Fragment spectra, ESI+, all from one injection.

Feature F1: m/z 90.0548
s (20-100%): m/z 44.0494 [C2H6N+ (CH2O2 lost)]
w (0-5%): m/z 72.0808; 74.1968; 90.0544 [C3H8NO2+ precursor]
Annotation: Ion formula C3H8NO2+; adduct and structure open. Class: Carboxylic acids and derivatives. Possibly formed in the source. Confidence 1.00. Elutes at 5.4 min. CE 50.

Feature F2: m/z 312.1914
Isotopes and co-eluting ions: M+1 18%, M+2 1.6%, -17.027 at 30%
s (20-100%): m/z 70.0650 [C4H8N+]; 169.1334 [C9H17N2O+]
m (5-20%): m/z 72.0807 [C4H10N+]; 116.0705 [C5H10NO2+]; 268.1160
w (0-5%): m/z 100.0755; 197.1286; 215.1394; 222.1108; 240.1209
Annotation: Tentatively Pro-Val-Pro, CC(C)C(NC(=O)C1CCCN1)C(=O)N1CCCC1C(=O)O or a related isomer (C15H25N3O4, [M+H]+). Class: Carboxylic acids and derivatives. Confidence 0.64. Elutes at 5.5 min. CE 50.
Candidates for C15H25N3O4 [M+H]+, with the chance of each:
- Pro-Val-Pro, CC(C)C(NC(=O)C1CCCN1)C(=O)N1CCCC1C(=O)O (64%)
- Val-pro-pro, CC(C)C(N)C(=O)N1CCCC1C(=O)N1CCCC1C(=O)O (6%)
- other (30%)

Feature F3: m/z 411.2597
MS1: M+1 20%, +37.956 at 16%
s (20-100%): m/z 70.0650 [C4H8N+]; 72.0807 [C4H10N+]; 213.1234 [C10H17N2O3+]
m (5-20%): m/z 116.0705 [C5H10NO2+]
w (0-5%): m/z 55.0542; 171.1489 [C9H19N2O+]; 199.1440; 213.0967
Annotation: Tentatively CC(C)C(N)C(=O)NC(C(=O)N1CCCC1C(=O)N1CCCC1C(=O)O)C(C)C or a related isomer (C20H34N4O5, [M+H]+). Class: Polypeptides. Confidence 0.57. Elutes at 5.4 min. CE 50.
Candidates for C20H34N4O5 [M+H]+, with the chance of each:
- CC(C)C(N)C(=O)NC(C(=O)N1CCCC1C(=O)N1CCCC1C(=O)O)C(C)C (57%)
- other (43%)

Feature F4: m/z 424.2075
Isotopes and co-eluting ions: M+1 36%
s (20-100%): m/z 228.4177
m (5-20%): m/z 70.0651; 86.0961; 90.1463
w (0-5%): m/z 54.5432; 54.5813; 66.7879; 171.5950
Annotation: Tentative composition C20H30N3O7+. Some main peaks are unassigned, so the spectrum may be mixed. Elutes at 5.4 min. CE 50.

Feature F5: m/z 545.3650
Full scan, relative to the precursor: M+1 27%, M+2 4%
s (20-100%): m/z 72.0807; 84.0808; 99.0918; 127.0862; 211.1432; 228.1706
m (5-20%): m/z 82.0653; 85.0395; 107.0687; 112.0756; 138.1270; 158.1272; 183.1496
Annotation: Low-mass fragments fit 127.0862 C6H11N2O+, 112.0756 C6H10NO+, 99.0918 C5H11N2+, 85.0395 C3H5N2O+, 84.0808 C5H10N+, 82.0653 C5H8N+, 72.0807 C4H10N+. Commonly read as 84.0808 (lysine or pipecolate immonium), though other structures fit. Formula candidates: C25H49N6O7+, score 0.09. Elutes at 5.4 min. CE 50.

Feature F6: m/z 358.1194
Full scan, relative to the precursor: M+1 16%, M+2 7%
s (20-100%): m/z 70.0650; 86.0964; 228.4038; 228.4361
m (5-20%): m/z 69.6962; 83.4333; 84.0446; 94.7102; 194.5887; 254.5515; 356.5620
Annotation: Ion formula C13H25KN3O4S+; adduct and structure open. Another ion of the same compound would help confirm this. Some main peaks are unassigned, so the spectrum may be mixed. Elutes at 5.3 min. CE 50.

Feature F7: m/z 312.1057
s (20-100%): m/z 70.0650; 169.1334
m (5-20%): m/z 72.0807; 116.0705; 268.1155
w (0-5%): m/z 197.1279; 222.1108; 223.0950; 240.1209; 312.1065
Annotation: Ion formula C17H15N2O4+; adduct and structure open. What was isolated is the M+1 isotope of that ion. Confidence 0.97. The spectrum may be mixed. Elutes at 5.4 min. CE 50.

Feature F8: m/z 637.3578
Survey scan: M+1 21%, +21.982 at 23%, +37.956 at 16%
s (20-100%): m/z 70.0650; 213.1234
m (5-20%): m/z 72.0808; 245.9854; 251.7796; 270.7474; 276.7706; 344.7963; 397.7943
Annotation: Low-mass fragments fit 72.0808 C4H10N+, 70.0650 C4H8N+. Commonly read as 70.0650 (proline immonium), though other structures fit. Elutes at 5.3 min. CE 50.

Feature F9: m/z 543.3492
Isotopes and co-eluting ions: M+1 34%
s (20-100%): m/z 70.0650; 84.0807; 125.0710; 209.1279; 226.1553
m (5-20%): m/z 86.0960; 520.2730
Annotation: Low-mass fragments fit 125.0710 C6H9N2O+, 86.0960 C5H12N+, 84.0807 C5H10N+, 70.0650 C4H8N+. Commonly read as 86.0960 (leucine or isoleucine immonium), 84.0807 (lysine or pipecolate immonium), 70.0650 (proline immonium), though other structures fit. Elutes at 5.5 min. CE 50.

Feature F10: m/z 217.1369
s (20-100%): m/z 72.0807 [C4H10N+]
m (5-20%): m/z 55.0541 [C4H7+]
w (0-5%): m/z 61.0105; 70.0648; 86.0964; 118.0862; 172.1155
Annotation: Tentative composition C10H21N2OS+. Possibly formed in the source. Confidence 0.64. The spectrum may be mixed. Elutes at 5.3 min. CE 50.

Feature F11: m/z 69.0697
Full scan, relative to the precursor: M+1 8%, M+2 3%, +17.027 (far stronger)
s (20-100%): m/z 41.0385 [C3H5+ (C2H4 lost)]; 42.0417; 43.0541 [C3H7+ (C2H2 lost)]
m (5-20%): m/z 41.4994; 42.0337
Annotation: Tentative composition C5H9+. Confidence 0.82. Elutes at 5.3 min. CE 50.

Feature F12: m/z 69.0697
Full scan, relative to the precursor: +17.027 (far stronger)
s (20-100%): m/z 41.0385 [C3H5+ (C2H4 lost)]
m (5-20%): m/z 69.0698 [C5H9+ precursor]
w (0-5%): m/z 42.0339; 53.0386; 67.0543
Annotation: Ion formula C5H9+; adduct and structure open. Possibly formed in the source. Confidence 0.92. Elutes at 5.4 min. CE 50.

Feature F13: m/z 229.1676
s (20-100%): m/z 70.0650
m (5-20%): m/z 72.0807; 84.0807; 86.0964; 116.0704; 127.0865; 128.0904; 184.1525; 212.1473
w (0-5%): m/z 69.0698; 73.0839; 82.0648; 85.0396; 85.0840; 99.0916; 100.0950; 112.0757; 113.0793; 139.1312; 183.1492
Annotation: Low-mass fragments fit 127.0865 C6H11N2O+, 116.0704 C5H10NO2+, 86.0964 C5H12N+, 84.0807 C5H10N+, 72.0807 C4H10N+, 70.0650 C4H8N+. Commonly read as 70.0650 (proline immonium), though other structures fit. The spectrum may be mixed. Elutes at 5.4 min. CE 50.

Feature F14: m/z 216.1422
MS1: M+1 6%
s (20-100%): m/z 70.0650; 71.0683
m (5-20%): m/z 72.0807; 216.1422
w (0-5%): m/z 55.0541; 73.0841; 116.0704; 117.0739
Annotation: [M+H]+ of C10H18N2O3; probably H-Pro-Val-OH, CC(C)C(NC(=O)C1CCCN1)C(=O)O or a near isomer. Class: Carboxylic acids and derivatives. What was isolated is the M+1 isotope of that ion. Confidence 0.73. Elutes at 5.4 min. CE 50.

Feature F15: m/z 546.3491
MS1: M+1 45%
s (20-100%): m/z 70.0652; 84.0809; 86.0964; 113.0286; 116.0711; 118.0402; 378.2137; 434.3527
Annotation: Low-mass fragments fit 118.0402 C6H4N3+, 86.0964 C5H12N+, 84.0809 C5H10N+, 70.0652 C4H8N+. Commonly read as 86.0964 (leucine or isoleucine immonium), 84.0809 (lysine or pipecolate immonium), 70.0652 (proline immonium), though other structures fit. Elutes at 5.3 min. CE 50.

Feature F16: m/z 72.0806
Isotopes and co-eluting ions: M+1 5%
s (20-100%): m/z 56.0494 [C3H6N+ (CH4 lost)]; 57.0334
m (5-20%): m/z 44.0486 [C2H6N+ (C2H4 lost)]
w (0-5%): m/z 40.0521; 59.7319
Annotation: Likely formula C4H9N ([M+H]+, ion C4H10N+). Confidence 0.88. Elutes at 5.3 min. CE 50.

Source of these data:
Species: Escherichia coli
MS platform: Thermo Orbitrap Exploris 240
Material: culture supernatant
Time: 2 h
Strain: clinical isolate
Dose: 4x MIC
Dataset: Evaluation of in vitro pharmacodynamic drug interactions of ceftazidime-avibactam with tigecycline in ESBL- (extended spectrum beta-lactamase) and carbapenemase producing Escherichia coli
